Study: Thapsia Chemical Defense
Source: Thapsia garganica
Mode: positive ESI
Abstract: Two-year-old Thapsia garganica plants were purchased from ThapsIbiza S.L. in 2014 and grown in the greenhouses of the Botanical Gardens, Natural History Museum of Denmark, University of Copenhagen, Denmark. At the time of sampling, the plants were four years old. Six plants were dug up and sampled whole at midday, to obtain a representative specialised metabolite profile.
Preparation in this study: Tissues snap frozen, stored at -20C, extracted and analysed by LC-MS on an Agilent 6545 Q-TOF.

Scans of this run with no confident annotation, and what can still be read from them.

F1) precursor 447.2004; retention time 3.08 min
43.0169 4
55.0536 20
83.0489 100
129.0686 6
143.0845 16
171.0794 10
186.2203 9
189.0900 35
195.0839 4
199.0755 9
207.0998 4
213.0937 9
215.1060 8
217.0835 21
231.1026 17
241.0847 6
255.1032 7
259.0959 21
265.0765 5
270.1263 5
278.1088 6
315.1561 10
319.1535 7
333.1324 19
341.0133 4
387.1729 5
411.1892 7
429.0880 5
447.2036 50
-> C24H31O8+; most likely C24H30O8 as [M+H]+. No structure assigned.
Peaks:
  m/z 43.0169 C2H3O+
  m/z 55.0536 C4H7+
  m/z 83.0489 C5H7O+
  m/z 143.0845 C11H11+
  m/z 171.0794 C12H11O+
  m/z 189.0900 C12H13O2+
  m/z 199.0755 C13H11O2+
  m/z 215.1060 C14H15O2+
  m/z 241.0847 C15H13O3+
  m/z 259.0959 C15H15O4+ loss of C9H16O4
  m/z 319.1535 C18H23O5+ loss of C6H8O3
  m/z 333.1324 C18H21O6+ loss of C6H10O2
  m/z 447.2036 precursor

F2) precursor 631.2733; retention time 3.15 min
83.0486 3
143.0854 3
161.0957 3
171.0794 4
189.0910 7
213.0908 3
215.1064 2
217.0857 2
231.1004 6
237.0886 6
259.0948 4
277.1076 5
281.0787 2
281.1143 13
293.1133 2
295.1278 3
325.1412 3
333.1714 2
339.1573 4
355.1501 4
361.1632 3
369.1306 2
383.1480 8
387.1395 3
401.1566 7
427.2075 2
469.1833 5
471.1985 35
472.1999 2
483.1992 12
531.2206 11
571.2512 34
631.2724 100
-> C31H44NaO12+; most likely C31H44O12 as [M+Na]+. No structure assigned. Likely class: Carboxylic acids and derivatives.
Peaks:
  m/z 83.0486 C5H7O+
  m/z 143.0854 C11H11+
  m/z 161.0957 C11H13O+
  m/z 171.0794 C12H11O+
  m/z 189.0910 C12H13O2+
  m/z 213.0908 C14H13O2+
  m/z 215.1064 C14H15O2+
  m/z 217.0857 C13H13O3+
  m/z 231.1004 C14H15O3+
  m/z 237.0886 C14H14NaO2+
  m/z 277.1076 C15H17O5+
  m/z 281.1143 C16H18NaO3+
  m/z 293.1133 C17H18NaO3+
  m/z 355.1501 C19H24NaO5+
  m/z 383.1480 C22H23O6+
  m/z 387.1395 C19H24NaO7+
  m/z 427.2075 C23H32NaO6+
  m/z 469.1833 C24H30NaO8+ loss of C7H14O4
  m/z 483.1992 C25H32NaO8+ loss of C6H12O4
  m/z 571.2512 C29H40NaO10+ loss of C2H4O2
  m/z 631.2724 precursor
Structure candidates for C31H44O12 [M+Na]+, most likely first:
  CC=C(C)C(=O)OC1C(C)=C2C(C1OC(=O)CC(C)C)C(C)(OC(C)=O)CC(OC(=O)CCC)C1(O)C2OC(=O)C1(C)O (13%)
  CC=C(C)C(=O)OC1C(C)=C2C(C1OC(=O)CCCC)C(C)(OC(C)=O)CC(OC(=O)CCC)C1(O)C2OC(=O)C1(C)O (7%)
  CC=C(C)C(=O)OC1C(C)=C2C(C1OC(=O)CCC)C(C)(OC(C)=O)CC(OC(=O)C(C)CC)C1(O)C2OC(=O)C1(C)O (in silico) (5%)
  other (75%)

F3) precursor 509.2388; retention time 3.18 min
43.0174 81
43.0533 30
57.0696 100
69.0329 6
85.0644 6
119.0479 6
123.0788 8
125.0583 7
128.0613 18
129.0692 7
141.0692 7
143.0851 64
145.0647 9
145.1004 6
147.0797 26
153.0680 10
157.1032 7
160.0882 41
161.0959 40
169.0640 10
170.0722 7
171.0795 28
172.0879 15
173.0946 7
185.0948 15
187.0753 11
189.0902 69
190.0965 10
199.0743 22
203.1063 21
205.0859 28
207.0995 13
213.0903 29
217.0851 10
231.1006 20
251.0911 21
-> Ion formula probably C26H37O10+.
Peaks:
  m/z 43.0174 C2H3O+
  m/z 43.0533 C3H7+
  m/z 57.0696 C4H9+
  m/z 69.0329 C4H5O+
  m/z 85.0644 C5H9O+
  m/z 119.0479 C8H7O+
  m/z 128.0613 C10H8+•
  m/z 129.0692 C10H9+
  m/z 141.0692 C11H9+
  m/z 143.0851 C11H11+
  m/z 145.0647 C10H9O+
  m/z 145.1004 C11H13+
  m/z 147.0797 C10H11O+
  m/z 160.0882 C11H12O+•
  m/z 161.0959 C11H13O+
  m/z 169.0640 C12H9O+
  m/z 171.0795 C12H11O+
  m/z 172.0879 C12H12O+•
  m/z 185.0948 C13H13O+
  m/z 187.0753 C12H11O2+
  m/z 189.0902 C12H13O2+
  m/z 199.0743 C13H11O2+
  m/z 203.1063 C13H15O2+
  m/z 205.0859 C12H13O3+
  m/z 213.0903 C14H13O2+
  m/z 217.0851 C13H13O3+
  m/z 231.1006 C14H15O3+
  m/z 251.0911 C13H15O5+

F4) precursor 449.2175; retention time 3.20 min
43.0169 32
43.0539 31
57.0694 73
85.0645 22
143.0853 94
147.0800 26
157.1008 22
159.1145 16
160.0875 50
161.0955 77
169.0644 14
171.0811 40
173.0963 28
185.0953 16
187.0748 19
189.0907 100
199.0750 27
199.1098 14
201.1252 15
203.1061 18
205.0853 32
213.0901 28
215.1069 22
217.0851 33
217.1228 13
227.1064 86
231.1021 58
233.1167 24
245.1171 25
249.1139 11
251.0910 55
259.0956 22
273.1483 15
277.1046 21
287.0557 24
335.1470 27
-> Probably not a sample metabolite as such: calcium adduct ion, CaC18H37N2O8+.

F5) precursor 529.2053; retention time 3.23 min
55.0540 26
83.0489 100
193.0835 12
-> Tentatively Neohelmanthicin A, CC=C(C)C(=O)OC(c1cc(OC)c2c(c1)OCO2)C(C)OC(=O)C(C)(O)C(C)OC(=O)C(C)=CC (C26H34O10, [M+Na]+).
Peaks:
  m/z 55.0540 C4H7+
  m/z 83.0489 C5H7O+
  m/z 193.0835 C9H14NaO3+
Structure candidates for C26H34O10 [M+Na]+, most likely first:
  Neohelmanthicin A, CC=C(C)C(=O)OC(c1cc(OC)c2c(c1)OCO2)C(C)OC(=O)C(C)(O)C(C)OC(=O)C(C)=CC (60%)
  other (40%)

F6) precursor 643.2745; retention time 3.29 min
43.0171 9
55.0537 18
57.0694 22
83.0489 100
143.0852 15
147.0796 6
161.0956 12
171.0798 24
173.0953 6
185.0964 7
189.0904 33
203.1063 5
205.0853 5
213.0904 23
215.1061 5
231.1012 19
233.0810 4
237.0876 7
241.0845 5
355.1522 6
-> Formula candidates: C34H43O12+ 0.71. The first would be C34H42O12 as [M+H]+. Under C34H43O12+: fragments: 355.1522 C21H23O5+, 241.0845 C15H13O3+, 233.0810 C13H13O4+, 231.1012 C14H15O3+, 215.1061 C14H15O2+, 213.0904 C14H13O2+, 205.0853 C12H13O3+, 203.1063 C13H15O2+, 189.0904 C12H13O2+, 185.0964 C13H13O+, 173.0953 C12H13O+, 171.0798 C12H11O+, 161.0956 C11H13O+, 147.0796 C10H11O+, 143.0852 C11H11+, 83.0489 C5H7O+, 57.0694 C4H9+, 55.0537 C4H7+, 43.0171 C2H3O+.

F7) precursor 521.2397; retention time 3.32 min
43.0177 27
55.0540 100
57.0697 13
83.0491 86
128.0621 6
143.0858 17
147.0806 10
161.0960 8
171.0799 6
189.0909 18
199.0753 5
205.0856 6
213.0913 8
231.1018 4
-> Formula candidates: C27H37O10+ 0.26. Low-mass fragments fit 143.0858 C11H11+, 83.0491 C5H7O+, 57.0697 C4H9+, 55.0540 C4H7+, 43.0177 C2H3O+.

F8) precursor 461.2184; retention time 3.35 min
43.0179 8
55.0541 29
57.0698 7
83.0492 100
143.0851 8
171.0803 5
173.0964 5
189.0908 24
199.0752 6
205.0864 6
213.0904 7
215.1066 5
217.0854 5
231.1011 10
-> Ion formula probably C25H33O8+.
Peaks:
  m/z 43.0179 C2H3O+
  m/z 55.0541 C4H7+
  m/z 57.0698 C4H9+
  m/z 83.0492 C5H7O+
  m/z 143.0851 C11H11+
  m/z 171.0803 C12H11O+
  m/z 173.0964 C12H13O+
  m/z 189.0908 C12H13O2+
  m/z 199.0752 C13H11O2+
  m/z 205.0864 C12H13O3+
  m/z 213.0904 C14H13O2+
  m/z 215.1066 C14H15O2+
  m/z 217.0854 C13H13O3+
  m/z 231.1011 C14H15O3+

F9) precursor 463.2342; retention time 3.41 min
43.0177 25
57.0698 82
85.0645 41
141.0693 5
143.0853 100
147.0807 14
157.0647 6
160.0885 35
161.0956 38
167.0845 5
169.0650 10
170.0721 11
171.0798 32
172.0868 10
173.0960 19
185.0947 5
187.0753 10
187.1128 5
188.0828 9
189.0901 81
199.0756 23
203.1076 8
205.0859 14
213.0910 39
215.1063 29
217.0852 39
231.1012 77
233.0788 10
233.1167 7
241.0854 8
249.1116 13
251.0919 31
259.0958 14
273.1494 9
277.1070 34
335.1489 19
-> Ion formula probably C25H35O8+. This scan alone may not settle the call.
Peaks:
  m/z 43.0177 C2H3O+
  m/z 57.0698 C4H9+
  m/z 85.0645 C5H9O+
  m/z 141.0693 C11H9+
  m/z 143.0853 C11H11+
  m/z 147.0807 C10H11O+
  m/z 157.0647 C11H9O+
  m/z 160.0885 C11H12O+•
  m/z 161.0956 C11H13O+
  m/z 167.0845 C13H11+
  m/z 169.0650 C12H9O+
  m/z 170.0721 C12H10O+•
  m/z 171.0798 C12H11O+
  m/z 173.0960 C12H13O+
  m/z 185.0947 C13H13O+
  m/z 187.0753 C12H11O2+
  m/z 189.0901 C12H13O2+
  m/z 199.0756 C13H11O2+
  m/z 205.0859 C12H13O3+
  m/z 213.0910 C14H13O2+
  m/z 215.1063 C14H15O2+
  m/z 217.0852 C13H13O3+
  m/z 231.1012 C14H15O3+
  m/z 233.1167 C14H17O3+
  m/z 241.0854 C15H13O3+
  m/z 249.1116 C14H17O4+
  m/z 251.0919 C13H15O5+
  m/z 259.0958 C15H15O4+
  m/z 273.1494 C17H21O3+ loss of C8H14O5
  m/z 277.1070 C15H17O5+ loss of C10H18O3
  m/z 335.1489 C18H23O6+ loss of C7H12O2

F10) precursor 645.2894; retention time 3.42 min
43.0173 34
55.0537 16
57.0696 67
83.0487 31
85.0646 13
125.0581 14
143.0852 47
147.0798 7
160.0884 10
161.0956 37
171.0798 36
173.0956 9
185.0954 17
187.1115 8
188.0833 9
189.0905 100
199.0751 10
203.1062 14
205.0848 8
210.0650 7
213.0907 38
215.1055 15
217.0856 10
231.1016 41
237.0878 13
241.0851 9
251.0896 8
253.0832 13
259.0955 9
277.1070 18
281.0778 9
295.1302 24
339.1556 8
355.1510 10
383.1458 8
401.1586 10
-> Low-mass fragments fit 143.0852 C11H11+, 85.0646 C5H9O+, 57.0696 C4H9+, 55.0537 C4H7+, 43.0173 C2H3O+.

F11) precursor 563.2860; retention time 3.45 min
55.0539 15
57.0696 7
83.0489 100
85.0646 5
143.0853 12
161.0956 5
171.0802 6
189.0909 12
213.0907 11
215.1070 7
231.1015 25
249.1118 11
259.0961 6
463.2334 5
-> C30H43O10+; most likely C30H42O10 as [M+H]+. No structure assigned. This scan alone may not settle the call.
Peaks:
  m/z 55.0539 C4H7+
  m/z 57.0696 C4H9+
  m/z 83.0489 C5H7O+
  m/z 85.0646 C5H9O+
  m/z 143.0853 C11H11+
  m/z 161.0956 C11H13O+
  m/z 171.0802 C12H11O+
  m/z 189.0909 C12H13O2+
  m/z 213.0907 C14H13O2+
  m/z 215.1070 C14H15O2+
  m/z 231.1015 C14H15O3+
  m/z 249.1118 C14H17O4+
  m/z 259.0961 C15H15O4+
  m/z 463.2334 C25H35O8+ loss of C5H8O2

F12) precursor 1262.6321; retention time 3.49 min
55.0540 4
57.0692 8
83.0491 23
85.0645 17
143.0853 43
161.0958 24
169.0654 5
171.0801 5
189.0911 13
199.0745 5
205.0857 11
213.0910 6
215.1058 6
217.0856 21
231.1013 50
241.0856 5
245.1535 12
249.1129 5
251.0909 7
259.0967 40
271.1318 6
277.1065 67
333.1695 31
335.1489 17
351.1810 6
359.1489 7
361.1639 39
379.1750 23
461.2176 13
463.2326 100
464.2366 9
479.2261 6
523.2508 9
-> Ion formula probably C64H96NO24+. This ion alone may not settle the call.
Peaks:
  m/z 55.0540 C4H7+
  m/z 57.0692 C4H9+
  m/z 83.0491 C5H7O+
  m/z 85.0645 C5H9O+
  m/z 143.0853 C11H11+
  m/z 161.0958 C11H13O+
  m/z 171.0801 C12H11O+
  m/z 189.0911 C12H13O2+
  m/z 199.0745 C13H11O2+
  m/z 205.0857 C12H13O3+
  m/z 213.0910 C14H13O2+
  m/z 215.1058 C14H15O2+
  m/z 217.0856 C13H13O3+
  m/z 231.1013 C14H15O3+
  m/z 241.0856 C15H13O3+
  m/z 245.1535 C16H21O2+
  m/z 249.1129 C14H17O4+
  m/z 251.0909 C13H15O5+
  m/z 259.0967 C15H15O4+
  m/z 271.1318 C17H19O3+
  m/z 277.1065 C15H17O5+
  m/z 333.1695 C19H25O5+
  m/z 335.1489 C18H23O6+
  m/z 351.1810 C19H27O6+
  m/z 359.1489 C20H23O6+
  m/z 361.1639 C20H25O6+
  m/z 379.1750 C20H27O7+
  m/z 461.2176 C25H33O8+
  m/z 463.2326 C25H35O8+
  m/z 479.2261 C25H35O9+

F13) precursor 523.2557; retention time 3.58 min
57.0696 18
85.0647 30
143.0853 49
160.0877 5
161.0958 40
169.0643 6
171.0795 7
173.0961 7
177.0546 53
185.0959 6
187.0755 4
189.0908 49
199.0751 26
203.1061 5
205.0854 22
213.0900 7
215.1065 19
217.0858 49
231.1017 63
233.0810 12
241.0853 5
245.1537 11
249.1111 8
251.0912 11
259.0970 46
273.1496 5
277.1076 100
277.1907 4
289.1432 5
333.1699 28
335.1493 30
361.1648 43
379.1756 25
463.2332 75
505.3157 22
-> C27H39O10+; most likely C27H38O10 as [M+H]+. No structure assigned. This scan alone may not settle the call.
Peaks:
  m/z 57.0696 C4H9+
  m/z 85.0647 C5H9O+
  m/z 143.0853 C11H11+
  m/z 161.0958 C11H13O+
  m/z 169.0643 C12H9O+
  m/z 171.0795 C12H11O+
  m/z 173.0961 C12H13O+
  m/z 177.0546 C10H9O3+
  m/z 185.0959 C13H13O+
  m/z 187.0755 C12H11O2+
  m/z 189.0908 C12H13O2+
  m/z 199.0751 C13H11O2+
  m/z 203.1061 C13H15O2+
  m/z 205.0854 C12H13O3+
  m/z 213.0900 C14H13O2+
  m/z 215.1065 C14H15O2+
  m/z 217.0858 C13H13O3+
  m/z 231.1017 C14H15O3+
  m/z 233.0810 C13H13O4+
  m/z 241.0853 C15H13O3+
  m/z 245.1537 C16H21O2+
  m/z 249.1111 C14H17O4+
  m/z 251.0912 C13H15O5+
  m/z 259.0970 C15H15O4+
  m/z 277.1076 C15H17O5+
  m/z 289.1432 C17H21O4+
  m/z 333.1699 C19H25O5+ loss of C8H14O5
  m/z 335.1493 C18H23O6+ loss of C9H16O4
  m/z 361.1648 C20H25O6+ loss of C7H14O4
  m/z 379.1756 C20H27O7+ loss of C7H12O3
  m/z 463.2332 C25H35O8+ loss of C2H4O2

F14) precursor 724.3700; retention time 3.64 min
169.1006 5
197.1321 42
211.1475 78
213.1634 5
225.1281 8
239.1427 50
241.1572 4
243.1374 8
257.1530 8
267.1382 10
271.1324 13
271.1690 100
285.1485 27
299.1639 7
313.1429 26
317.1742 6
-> Formula candidates: C40H54NO11+ 0.45.

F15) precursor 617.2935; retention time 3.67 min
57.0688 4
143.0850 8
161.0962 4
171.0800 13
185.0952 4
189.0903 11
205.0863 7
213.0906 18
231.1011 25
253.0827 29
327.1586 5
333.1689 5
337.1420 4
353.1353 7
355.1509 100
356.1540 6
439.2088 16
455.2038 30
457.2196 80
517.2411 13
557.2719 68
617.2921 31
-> Ion formula probably C31H46NaO11+.
Peaks:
  m/z 57.0688 C4H9+
  m/z 143.0850 C11H11+
  m/z 161.0962 C11H13O+
  m/z 171.0800 C12H11O+
  m/z 185.0952 C13H13O+
  m/z 189.0903 C12H13O2+
  m/z 205.0863 C12H13O3+
  m/z 213.0906 C14H13O2+
  m/z 231.1011 C14H15O3+
  m/z 253.0827 C14H14NaO3+
  m/z 327.1586 C20H23O4+
  m/z 333.1689 C19H25O5+
  m/z 353.1353 C19H22NaO5+
  m/z 355.1509 C19H24NaO5+
  m/z 439.2088 C24H32NaO6+ loss of C7H14O5
  m/z 455.2038 C24H32NaO7+ loss of C7H14O4
  m/z 557.2719 C29H42NaO9+ loss of C2H4O2
  m/z 617.2921 precursor
Structure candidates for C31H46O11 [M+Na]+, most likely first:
  COC1C(O)C(C)OC(OC2CC3CCC4C(CCC5(C)C(C6=CC(=O)OC6)CCC45O)C3(O)C(OC(C)=O)C2)C1O (14%)
  other (86%)
